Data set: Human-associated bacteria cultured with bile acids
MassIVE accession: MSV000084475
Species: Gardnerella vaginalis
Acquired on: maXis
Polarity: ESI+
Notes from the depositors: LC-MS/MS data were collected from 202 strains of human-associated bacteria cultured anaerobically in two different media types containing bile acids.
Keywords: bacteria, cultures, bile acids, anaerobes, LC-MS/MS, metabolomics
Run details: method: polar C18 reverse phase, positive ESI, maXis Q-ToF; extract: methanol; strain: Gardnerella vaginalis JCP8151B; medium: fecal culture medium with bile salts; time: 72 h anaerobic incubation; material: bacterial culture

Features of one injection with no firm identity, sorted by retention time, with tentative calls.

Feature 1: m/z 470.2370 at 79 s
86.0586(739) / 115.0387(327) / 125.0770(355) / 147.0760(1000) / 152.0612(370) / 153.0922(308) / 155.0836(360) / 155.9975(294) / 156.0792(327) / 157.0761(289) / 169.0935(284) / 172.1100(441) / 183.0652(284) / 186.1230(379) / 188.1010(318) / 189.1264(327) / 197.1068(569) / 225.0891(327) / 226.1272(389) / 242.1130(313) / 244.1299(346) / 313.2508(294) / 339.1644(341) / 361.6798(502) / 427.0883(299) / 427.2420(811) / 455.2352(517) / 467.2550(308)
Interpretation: Low-mass fragments fit 157.0761 C10H9N2+, 147.0760 C5H11N2O3+, 115.0387 C5H7O3+. Formula: undetermined. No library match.

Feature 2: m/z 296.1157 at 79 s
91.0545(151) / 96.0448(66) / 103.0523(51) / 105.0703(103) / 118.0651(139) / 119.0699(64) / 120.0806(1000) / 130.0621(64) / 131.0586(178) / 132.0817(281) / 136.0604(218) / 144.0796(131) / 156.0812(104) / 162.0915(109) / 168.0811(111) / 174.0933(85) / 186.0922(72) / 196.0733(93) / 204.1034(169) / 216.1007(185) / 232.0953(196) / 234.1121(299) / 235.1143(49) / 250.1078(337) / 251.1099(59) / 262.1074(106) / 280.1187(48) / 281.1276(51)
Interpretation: Low-mass fragments fit 156.0812 C11H10N+, 120.0806 C8H10N+, 118.0651 C8H8N+, 105.0703 C8H9+, 96.0448 C5H6NO+, 91.0545 C7H7+. Formula: undetermined. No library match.

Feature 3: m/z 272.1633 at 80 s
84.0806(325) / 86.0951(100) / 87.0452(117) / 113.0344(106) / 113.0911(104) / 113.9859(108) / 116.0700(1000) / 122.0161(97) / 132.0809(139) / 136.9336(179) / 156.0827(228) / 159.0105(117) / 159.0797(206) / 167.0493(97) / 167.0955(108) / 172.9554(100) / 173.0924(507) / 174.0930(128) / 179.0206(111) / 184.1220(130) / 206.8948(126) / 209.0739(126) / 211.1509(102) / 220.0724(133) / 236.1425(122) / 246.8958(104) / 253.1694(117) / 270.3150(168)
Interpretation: Tentative composition C17H22NO2+. A better scan would help confirm this. Much of the strong signal is not assigned to this ion.

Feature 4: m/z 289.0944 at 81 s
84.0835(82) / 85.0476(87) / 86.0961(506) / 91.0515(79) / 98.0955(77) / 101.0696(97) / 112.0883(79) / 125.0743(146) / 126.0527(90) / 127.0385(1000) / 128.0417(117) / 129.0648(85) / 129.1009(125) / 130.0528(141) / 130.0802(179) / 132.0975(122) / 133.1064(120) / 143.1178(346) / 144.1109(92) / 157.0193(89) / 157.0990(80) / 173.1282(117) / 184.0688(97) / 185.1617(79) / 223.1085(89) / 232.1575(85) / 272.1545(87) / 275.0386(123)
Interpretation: Low-mass fragments fit 143.1178 C7H15N2O+, 86.0961 C5H12N+. Formula candidates: C11H18N2O5P+ (score 0.08, explains 42%). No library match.

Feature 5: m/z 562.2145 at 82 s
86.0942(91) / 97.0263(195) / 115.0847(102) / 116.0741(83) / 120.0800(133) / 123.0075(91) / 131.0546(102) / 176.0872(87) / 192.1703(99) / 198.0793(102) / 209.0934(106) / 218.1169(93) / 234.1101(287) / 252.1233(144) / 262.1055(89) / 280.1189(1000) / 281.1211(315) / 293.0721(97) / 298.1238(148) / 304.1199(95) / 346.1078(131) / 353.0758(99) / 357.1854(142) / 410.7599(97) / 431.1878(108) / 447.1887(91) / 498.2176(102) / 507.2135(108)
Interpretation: Tentative composition C24H36NO14+. A better scan would help confirm this.
Assigned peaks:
  120.0800 C8H10N+
  218.1169 C13H16NO2+
  252.1233 C13H18NO4+
  280.1189 C14H18NO5+
  293.0721 C7H17O12+
  298.1238 C21H16NO+

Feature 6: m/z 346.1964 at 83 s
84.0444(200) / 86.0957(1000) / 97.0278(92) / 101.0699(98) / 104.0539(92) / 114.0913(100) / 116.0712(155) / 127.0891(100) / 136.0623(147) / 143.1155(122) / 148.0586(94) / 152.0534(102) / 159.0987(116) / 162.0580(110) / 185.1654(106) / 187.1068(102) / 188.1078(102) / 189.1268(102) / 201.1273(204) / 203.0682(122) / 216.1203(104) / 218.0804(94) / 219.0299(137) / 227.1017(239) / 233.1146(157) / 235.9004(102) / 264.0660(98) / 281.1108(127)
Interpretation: Ion C15H28N3O6+, likely [M+H]+ of C15H27N3O6; structure open. A better scan would help confirm this.
Assigned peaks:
  84.0444 C4H6NO+
  86.0957 C5H12N+
  97.0278 C5H5O2+
  114.0913 C6H12NO+
  116.0712 C5H10NO2+
  136.0623 C7H8N2O+•
  185.1654 C10H21N2O+
  187.1068 C8H15N2O3+
  188.1078 C12H14NO+
  189.1268 C13H17O+
  201.1273 C14H17O+
  218.0804 C12H12NO3+
  227.1017 C10H15N2O4+

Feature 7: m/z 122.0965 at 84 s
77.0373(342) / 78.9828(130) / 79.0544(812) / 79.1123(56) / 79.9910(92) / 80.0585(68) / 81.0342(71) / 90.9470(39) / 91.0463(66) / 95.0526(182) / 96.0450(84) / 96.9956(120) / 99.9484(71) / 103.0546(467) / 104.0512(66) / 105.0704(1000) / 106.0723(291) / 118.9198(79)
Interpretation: Mass differences fit NH3 to 105.0704. Formula candidates: C8H12N+ (score 0.54, explains 25%). Top candidate: [M+H]+ of C8H11N. If C8H12N+: fragments: 105.0704 C8H9+, 79.0544 C6H7+. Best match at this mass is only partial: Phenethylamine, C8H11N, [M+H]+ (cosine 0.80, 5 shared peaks).

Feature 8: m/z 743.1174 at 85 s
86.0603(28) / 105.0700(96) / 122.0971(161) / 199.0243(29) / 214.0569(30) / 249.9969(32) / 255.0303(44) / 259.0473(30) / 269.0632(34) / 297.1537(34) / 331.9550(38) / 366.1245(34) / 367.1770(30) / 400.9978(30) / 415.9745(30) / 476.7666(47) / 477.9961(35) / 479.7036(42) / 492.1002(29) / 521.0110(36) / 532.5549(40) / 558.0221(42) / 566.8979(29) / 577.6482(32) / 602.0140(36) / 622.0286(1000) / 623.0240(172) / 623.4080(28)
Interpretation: Low-mass fragments fit 122.0971 C8H12N+, 105.0700 C8H9+. Formula: undetermined. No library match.

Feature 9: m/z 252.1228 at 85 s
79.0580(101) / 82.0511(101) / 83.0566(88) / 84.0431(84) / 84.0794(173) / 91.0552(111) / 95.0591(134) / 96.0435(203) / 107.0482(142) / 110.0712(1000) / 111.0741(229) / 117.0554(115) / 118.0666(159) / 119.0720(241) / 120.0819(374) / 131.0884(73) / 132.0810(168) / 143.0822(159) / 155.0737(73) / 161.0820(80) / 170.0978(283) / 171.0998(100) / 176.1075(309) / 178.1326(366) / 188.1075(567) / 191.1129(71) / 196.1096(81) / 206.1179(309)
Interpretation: Ion C13H18NO4+, likely [M+H]+ of C13H17NO4; structure open.

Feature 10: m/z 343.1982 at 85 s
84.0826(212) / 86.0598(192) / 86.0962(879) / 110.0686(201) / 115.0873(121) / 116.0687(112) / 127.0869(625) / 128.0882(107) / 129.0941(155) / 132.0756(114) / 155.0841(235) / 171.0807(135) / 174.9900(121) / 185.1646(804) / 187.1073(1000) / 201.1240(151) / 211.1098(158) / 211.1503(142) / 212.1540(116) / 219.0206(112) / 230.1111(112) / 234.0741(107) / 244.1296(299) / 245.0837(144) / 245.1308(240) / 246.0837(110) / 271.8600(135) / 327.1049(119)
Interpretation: Ion C15H27N4O5+, likely [M+H]+ of C15H26N4O5; structure open. A better scan would help confirm this.
Assigned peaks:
  86.0598 C4H8NO+
  86.0962 C5H12N+
  115.0873 C5H11N2O+
  127.0869 C6H11N2O+
  171.0807 C12H11O+
  185.1646 C10H21N2O+
  187.1073 C8H15N2O3+
  201.1240 C9H17N2O3+
  211.1098 C13H13N3+•
  244.1296 C10H18N3O4+

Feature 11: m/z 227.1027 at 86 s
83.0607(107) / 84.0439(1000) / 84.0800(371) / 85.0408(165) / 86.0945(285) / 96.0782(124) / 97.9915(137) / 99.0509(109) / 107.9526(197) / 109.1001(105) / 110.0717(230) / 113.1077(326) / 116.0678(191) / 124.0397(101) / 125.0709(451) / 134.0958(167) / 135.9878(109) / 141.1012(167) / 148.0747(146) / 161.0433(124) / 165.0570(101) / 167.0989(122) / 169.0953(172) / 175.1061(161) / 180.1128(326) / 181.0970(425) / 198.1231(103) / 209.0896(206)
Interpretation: Ion C10H15N2O4+, likely [M+H]+ of C10H14N2O4; structure open.
Assigned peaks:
  83.0607 C4H7N2+
  84.0439 C4H6NO+
  84.0800 C5H10N+
  109.1001 C8H13+
  113.1077 C6H13N2+
  124.0397 C6H6NO2+
  125.0709 C6H9N2O+
  134.0958 C9H12N+
  141.1012 C7H13N2O+
  148.0747 C9H10NO+
  181.0970 C9H13N2O2+

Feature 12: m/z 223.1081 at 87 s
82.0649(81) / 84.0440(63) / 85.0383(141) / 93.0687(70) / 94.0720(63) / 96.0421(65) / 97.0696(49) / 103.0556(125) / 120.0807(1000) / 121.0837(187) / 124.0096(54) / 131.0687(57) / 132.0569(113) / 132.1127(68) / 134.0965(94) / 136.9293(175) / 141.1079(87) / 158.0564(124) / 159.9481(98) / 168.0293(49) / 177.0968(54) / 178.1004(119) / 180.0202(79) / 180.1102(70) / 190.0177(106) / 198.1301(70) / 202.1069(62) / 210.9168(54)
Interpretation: Ion C11H15N2O3+, likely [M+H]+ of C11H14N2O3; structure open. Class: Carboxylic acids and derivatives.
Ranked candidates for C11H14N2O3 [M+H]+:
  2-acetamido-N-hydroxy-3-phenylpropanamide, CC(=O)NC(Cc1ccccc1)C(=O)NO, p=0.09
  Glycyl-phenylalanine, NCC(=O)NC(Cc1ccccc1)C(=O)O, p=0.05
  not listed, p=0.86
Assigned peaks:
  82.0649 C5H8N+
  84.0440 C4H6NO+
  120.0807 C8H10N+
  132.0569 C9H8O+•
  134.0965 C9H12N+

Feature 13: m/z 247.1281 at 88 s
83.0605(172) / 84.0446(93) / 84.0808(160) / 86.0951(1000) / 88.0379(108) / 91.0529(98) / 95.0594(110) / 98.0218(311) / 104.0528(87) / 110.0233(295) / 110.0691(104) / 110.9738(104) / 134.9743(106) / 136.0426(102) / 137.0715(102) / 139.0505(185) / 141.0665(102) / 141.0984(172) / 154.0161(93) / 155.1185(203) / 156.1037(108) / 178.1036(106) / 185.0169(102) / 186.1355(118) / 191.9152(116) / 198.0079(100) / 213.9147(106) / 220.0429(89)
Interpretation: Tentative composition C10H19N2O5+. A better scan would help confirm this.

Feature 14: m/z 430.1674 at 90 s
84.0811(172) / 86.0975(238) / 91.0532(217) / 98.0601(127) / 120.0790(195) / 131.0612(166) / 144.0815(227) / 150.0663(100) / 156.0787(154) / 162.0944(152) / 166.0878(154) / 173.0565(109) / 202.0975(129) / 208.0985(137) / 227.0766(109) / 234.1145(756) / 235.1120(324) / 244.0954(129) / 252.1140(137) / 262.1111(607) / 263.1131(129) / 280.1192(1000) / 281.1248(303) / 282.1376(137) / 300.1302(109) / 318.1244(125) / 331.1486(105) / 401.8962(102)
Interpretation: Low-mass fragments fit 98.0601 C5H8NO+, 84.0811 C5H10N+. Formula: undetermined. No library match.

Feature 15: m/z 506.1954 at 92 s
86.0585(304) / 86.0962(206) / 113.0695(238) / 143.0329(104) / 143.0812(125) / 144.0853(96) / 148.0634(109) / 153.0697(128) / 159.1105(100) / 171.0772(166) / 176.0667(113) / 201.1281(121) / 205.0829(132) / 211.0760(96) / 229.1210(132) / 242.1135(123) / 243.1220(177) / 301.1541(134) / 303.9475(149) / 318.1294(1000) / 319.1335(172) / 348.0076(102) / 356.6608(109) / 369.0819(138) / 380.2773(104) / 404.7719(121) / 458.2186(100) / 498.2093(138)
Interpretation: Low-mass fragments fit 143.0812 C6H11N2O2+, 86.0962 C5H12N+. Formula: undetermined. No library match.

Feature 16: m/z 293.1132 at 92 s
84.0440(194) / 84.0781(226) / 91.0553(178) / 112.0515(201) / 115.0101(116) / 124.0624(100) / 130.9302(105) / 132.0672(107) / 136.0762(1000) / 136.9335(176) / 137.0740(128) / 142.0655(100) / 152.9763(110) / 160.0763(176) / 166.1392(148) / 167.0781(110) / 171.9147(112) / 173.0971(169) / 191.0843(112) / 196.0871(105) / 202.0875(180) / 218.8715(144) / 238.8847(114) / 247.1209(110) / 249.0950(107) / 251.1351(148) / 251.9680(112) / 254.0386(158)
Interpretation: Tentative composition C14H17N2O5+.

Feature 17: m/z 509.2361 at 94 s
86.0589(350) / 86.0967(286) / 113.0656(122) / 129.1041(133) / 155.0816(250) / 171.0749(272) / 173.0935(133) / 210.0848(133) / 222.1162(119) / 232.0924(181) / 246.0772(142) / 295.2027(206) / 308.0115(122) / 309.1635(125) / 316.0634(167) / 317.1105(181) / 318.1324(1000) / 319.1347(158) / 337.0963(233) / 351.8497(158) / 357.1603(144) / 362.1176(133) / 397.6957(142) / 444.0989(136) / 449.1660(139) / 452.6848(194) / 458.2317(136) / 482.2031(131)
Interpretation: Tentative composition C22H33N6O8+. Another ion of the same compound would help confirm this.
Assigned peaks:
  86.0967 C5H12N+
  155.0816 C7H11N2O2+
  171.0749 C5H9N5O2+•
  232.0924 C8H14N3O5+
  246.0772 C14H8N5+
  295.2027 C16H27N2O3+
  362.1176 C11H18N6O8+•
  449.1660 C20H25N4O8+

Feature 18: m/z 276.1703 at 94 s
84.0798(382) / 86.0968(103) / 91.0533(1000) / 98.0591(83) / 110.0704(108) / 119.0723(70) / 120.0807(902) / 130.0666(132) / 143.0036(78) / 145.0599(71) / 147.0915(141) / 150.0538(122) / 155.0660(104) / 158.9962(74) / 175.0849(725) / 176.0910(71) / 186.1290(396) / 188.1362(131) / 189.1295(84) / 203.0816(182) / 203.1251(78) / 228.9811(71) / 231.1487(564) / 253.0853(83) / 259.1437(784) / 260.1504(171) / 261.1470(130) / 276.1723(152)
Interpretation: Ion C15H22N3O2+, likely [M+H]+ of C15H21N3O2; structure open. A better scan would help confirm this.
Assigned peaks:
  84.0798 C5H10N+
  86.0968 C5H12N+
  91.0533 C7H7+
  98.0591 C5H8NO+
  110.0704 C5H8N3+
  120.0807 C8H10N+
  147.0915 C9H11N2+
  203.0816 C11H11N2O2+
  231.1487 C14H19N2O+
  259.1437 C15H19N2O2+
  276.1723 C15H22N3O2+ (precursor)

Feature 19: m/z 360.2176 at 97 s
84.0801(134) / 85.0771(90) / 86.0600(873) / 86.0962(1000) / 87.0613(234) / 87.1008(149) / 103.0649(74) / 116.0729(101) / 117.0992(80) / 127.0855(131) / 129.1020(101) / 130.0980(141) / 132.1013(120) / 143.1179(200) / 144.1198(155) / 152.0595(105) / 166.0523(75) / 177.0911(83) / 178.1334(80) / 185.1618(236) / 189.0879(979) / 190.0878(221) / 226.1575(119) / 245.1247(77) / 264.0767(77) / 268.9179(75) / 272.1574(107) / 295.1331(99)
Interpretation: Tentative composition C21H30NO4+.
